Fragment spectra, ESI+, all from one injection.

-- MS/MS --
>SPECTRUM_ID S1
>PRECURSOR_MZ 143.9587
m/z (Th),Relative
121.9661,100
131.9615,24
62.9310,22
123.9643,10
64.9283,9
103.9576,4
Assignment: Likely inorganic or metal-containing ion. Retention 12.3 min.

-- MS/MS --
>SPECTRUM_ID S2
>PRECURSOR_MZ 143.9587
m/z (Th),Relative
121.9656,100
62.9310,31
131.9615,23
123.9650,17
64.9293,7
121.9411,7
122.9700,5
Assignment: Likely inorganic or metal-containing ion. Retention 12.4 min.

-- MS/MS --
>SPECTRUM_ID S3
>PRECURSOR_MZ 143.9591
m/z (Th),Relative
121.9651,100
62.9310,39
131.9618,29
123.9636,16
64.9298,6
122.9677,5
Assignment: Likely inorganic or metal-containing ion. Retention 12.4 min.

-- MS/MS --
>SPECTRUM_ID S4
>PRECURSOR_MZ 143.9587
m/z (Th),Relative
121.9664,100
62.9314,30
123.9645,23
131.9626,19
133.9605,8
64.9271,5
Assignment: Likely inorganic or metal-containing ion. Retention 12.5 min.

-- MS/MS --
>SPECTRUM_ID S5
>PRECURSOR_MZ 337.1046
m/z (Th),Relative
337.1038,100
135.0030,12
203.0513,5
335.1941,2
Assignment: Best ion formula, uncertain: C18H18NaO5+. A better scan would help confirm this. Retention 12.8 min.

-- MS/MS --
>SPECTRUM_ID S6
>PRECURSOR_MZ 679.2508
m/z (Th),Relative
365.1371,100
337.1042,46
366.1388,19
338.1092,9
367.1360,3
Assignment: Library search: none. Ranked ion formulas (unconfirmed): C35H39N2O12+, score 0.26. Retention 13.0 min.

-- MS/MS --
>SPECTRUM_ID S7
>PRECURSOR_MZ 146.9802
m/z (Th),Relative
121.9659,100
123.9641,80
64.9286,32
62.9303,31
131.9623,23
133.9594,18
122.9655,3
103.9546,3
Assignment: Likely inorganic or metal-containing ion. Retention 13.1 min.

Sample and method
Source given for the study: food fermentation metagenome
MS platform: maXis
Preparation in this study: Ethanol extraction of fermented liquids; C18 reversed-phase UHPLC, Bruker maXis Impact, positive polarity LC-MS/MS.
Run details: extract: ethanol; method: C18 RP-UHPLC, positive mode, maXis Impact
Project: GFOP - Food - Plate3 fermentedLQ
Repository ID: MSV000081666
